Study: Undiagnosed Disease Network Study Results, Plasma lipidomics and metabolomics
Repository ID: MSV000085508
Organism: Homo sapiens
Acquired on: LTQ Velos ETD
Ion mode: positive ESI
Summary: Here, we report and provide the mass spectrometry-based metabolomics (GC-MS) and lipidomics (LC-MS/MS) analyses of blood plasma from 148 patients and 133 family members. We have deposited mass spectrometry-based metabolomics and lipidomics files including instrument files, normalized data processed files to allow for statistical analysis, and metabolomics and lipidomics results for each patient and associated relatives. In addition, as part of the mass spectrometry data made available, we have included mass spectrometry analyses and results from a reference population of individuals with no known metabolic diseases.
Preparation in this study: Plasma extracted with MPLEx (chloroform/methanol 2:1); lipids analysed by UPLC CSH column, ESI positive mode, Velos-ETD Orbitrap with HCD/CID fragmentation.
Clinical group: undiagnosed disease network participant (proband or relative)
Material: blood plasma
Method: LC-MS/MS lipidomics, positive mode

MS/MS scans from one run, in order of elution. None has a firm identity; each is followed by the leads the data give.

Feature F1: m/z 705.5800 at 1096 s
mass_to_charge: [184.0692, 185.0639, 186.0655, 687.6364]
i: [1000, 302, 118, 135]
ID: Tentative composition C40H82O7P+. This scan alone may not settle the call.

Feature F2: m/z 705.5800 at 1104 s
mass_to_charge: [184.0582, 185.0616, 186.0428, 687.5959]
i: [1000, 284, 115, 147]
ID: Tentative composition C40H82O7P+. This scan alone may not settle the call.

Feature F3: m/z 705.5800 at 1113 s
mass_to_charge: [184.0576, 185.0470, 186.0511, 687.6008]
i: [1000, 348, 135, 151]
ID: Tentative composition C40H82O7P+. This scan alone may not settle the call.

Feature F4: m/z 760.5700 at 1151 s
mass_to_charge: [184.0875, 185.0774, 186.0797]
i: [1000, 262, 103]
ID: Tentative composition C45H78NO8+.

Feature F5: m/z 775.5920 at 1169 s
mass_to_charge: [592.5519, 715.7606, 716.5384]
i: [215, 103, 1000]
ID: Tentative composition C42H84N2O8P+. This scan alone may not settle the call.

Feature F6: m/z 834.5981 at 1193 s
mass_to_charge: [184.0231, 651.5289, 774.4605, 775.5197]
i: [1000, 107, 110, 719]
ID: Likely the lipid PC 40:6 (C48H84NO8P, [M+H]+). This scan alone may not settle the call.

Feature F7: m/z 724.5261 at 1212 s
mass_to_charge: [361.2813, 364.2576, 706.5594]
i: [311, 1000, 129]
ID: Tentative composition C41H75NO7P+.

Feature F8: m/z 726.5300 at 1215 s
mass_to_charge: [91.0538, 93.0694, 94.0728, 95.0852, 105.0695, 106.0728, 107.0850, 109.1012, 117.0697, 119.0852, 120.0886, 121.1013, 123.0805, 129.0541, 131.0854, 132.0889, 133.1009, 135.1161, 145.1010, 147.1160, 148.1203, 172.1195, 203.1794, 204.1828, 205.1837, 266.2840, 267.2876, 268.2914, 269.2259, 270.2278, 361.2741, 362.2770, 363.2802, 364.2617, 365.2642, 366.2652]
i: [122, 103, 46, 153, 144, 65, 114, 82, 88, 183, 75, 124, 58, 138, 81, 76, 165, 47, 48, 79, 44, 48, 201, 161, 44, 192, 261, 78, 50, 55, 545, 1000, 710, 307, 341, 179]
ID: Small ions: 133.1009 C10H13+, 121.1013 C9H13+, 119.0852 C9H11+, 105.0695 C8H9+, 95.0852 C7H11+.
